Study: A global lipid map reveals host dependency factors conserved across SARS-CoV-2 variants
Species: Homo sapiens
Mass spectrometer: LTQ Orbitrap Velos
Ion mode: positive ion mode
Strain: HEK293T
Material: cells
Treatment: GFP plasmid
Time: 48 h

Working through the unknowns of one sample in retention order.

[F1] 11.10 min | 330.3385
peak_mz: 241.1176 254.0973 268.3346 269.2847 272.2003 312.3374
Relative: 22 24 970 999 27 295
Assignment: Best ion formula, uncertain: C20H44NO2+. A better scan would help confirm this.

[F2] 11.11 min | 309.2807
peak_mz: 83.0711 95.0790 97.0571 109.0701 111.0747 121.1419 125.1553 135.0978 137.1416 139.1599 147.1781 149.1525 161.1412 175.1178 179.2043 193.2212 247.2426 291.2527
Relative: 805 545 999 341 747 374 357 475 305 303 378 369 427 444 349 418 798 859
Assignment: Best ion formula, uncertain: C20H37O2+. Some main peaks are unassigned, so the spectrum may be mixed.

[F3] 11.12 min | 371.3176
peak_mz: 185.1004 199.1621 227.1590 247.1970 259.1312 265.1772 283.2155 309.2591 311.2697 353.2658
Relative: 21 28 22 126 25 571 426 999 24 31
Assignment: Composition C22H43O4+; not identified further. A better scan would help confirm this. Some main peaks are unassigned, so the spectrum may be mixed.

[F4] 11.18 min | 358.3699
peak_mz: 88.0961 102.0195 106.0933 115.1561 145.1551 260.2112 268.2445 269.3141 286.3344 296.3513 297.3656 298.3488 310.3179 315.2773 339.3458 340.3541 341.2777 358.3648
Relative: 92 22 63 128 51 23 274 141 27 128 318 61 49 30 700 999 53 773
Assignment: Best ion formula, uncertain: C22H48NO2+.

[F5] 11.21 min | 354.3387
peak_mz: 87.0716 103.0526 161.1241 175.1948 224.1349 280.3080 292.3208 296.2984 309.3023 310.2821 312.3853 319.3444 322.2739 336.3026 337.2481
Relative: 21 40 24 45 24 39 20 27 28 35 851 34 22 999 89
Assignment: Best ion formula, uncertain: C22H44NO2+. A better scan would help confirm this.

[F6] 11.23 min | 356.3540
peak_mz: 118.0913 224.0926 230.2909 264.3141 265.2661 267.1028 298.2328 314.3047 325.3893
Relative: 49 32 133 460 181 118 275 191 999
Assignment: Best ion formula, uncertain: C22H46NO2+. Some main peaks are unassigned, so the spectrum may be mixed.

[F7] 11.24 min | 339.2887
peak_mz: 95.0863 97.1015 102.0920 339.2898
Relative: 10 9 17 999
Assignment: Likely formula C19H40O3 ([M+Na]+, ion C19H40NaO3+). This ion alone may not settle the call. Confidence 0.75.
Assigned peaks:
95.0863 = C7H11+
97.1015 = C7H13+
339.2898 = C19H40NaO3+ precursor

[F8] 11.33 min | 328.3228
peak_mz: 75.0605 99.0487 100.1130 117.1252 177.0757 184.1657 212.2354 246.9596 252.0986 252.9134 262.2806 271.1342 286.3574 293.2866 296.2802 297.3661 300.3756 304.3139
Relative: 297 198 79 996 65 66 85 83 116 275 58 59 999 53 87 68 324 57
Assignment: Best ion formula, uncertain: C20H42NO2+. Some main peaks are unassigned, so the spectrum may be mixed.

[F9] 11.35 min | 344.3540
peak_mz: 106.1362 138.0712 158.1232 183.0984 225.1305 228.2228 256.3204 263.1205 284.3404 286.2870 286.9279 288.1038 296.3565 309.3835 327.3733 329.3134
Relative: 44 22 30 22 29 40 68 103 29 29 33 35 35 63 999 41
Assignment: Best ion formula, uncertain: C21H46NO2+. A better scan would help confirm this. Some main peaks are unassigned, so the spectrum may be mixed.

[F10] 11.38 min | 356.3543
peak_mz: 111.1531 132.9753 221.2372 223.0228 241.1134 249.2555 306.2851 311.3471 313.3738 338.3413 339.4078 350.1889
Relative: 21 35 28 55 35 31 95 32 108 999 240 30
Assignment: Best ion formula, uncertain: C22H46NO2+.

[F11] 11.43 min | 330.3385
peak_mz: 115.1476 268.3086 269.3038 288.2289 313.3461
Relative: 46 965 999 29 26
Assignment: Best ion formula, uncertain: C20H44NO2+. A better scan would help confirm this. Some main peaks are unassigned, so the spectrum may be mixed.

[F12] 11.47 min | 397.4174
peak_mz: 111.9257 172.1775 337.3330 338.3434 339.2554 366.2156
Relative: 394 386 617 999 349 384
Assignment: Best ion formula, uncertain: C25H53N2O+.

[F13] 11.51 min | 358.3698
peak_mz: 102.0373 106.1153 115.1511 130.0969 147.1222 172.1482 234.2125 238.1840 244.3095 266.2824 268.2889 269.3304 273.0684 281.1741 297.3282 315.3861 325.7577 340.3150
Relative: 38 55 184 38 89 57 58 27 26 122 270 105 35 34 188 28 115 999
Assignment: Best ion formula, uncertain: C22H48NO2+.

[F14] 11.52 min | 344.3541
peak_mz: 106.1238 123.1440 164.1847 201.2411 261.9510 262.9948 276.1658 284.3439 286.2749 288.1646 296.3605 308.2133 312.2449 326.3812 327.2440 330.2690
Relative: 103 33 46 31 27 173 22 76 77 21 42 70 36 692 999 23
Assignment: Best ion formula, uncertain: C21H46NO2+. Some main peaks are unassigned, so the spectrum may be mixed.

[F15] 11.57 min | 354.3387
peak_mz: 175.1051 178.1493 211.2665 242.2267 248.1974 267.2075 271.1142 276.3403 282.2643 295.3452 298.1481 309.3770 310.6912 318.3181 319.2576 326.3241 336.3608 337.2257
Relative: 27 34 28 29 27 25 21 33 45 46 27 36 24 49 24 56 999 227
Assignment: Best ion formula, uncertain: C22H44NO2+. Some main peaks are unassigned, so the spectrum may be mixed.

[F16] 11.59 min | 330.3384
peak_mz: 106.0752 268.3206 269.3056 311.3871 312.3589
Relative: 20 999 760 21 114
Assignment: Best ion formula, uncertain: C20H44NO2+. A better scan would help confirm this.

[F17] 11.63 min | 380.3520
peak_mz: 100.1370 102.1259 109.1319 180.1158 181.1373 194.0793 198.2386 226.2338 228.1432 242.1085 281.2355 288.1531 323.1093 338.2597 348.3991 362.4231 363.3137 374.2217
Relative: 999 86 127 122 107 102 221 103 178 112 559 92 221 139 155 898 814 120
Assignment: Best ion formula, uncertain: C22H47NNaO2+. This ion alone may not settle the call. Some main peaks are unassigned, so the spectrum may be mixed.

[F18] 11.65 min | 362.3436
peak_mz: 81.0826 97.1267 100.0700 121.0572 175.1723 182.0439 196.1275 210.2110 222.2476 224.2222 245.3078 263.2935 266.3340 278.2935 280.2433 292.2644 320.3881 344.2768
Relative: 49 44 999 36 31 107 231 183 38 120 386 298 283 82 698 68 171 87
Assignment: Best ion formula, uncertain: C24H44NO+. A better scan would help confirm this. Some main peaks are unassigned, so the spectrum may be mixed.

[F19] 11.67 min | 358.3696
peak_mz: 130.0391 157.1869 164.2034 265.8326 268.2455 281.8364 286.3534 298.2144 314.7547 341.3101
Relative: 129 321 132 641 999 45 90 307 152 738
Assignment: Best ion formula, uncertain: C22H48NO2+.

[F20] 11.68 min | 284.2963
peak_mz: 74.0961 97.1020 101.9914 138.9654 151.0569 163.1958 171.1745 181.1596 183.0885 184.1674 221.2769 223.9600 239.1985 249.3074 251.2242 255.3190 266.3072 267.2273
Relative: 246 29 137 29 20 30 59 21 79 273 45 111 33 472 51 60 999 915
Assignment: Likely formula C18H37NO ([M+H]+, ion C18H38NO+). Some main peaks are unassigned, so the spectrum may be mixed.

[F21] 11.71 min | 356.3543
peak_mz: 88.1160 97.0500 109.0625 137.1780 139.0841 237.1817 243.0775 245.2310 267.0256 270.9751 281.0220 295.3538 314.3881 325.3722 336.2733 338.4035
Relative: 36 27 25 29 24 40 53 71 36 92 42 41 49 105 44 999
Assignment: Composition C22H46NO2+; not identified further. Some main peaks are unassigned, so the spectrum may be mixed.

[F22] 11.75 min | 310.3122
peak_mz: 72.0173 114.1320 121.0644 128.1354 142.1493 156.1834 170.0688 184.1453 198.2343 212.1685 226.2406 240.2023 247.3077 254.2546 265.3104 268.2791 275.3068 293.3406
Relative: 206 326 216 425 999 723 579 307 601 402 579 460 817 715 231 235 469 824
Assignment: Best ion formula, uncertain: C20H40NO+. Some main peaks are unassigned, so the spectrum may be mixed.

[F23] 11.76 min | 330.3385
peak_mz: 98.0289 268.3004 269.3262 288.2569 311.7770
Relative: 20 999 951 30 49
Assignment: Composition C20H44NO2+; not identified further.

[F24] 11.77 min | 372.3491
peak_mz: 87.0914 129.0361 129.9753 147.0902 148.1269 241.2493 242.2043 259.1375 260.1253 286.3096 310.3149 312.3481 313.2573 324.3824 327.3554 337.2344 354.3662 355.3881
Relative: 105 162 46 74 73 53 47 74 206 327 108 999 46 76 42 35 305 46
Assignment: Best ion formula, uncertain: C22H46NO3+.

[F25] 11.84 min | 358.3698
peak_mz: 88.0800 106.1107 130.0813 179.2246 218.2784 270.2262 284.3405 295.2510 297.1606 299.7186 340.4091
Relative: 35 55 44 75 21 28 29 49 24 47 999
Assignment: Best ion formula, uncertain: C22H48NO2+. Some main peaks are unassigned, so the spectrum may be mixed.
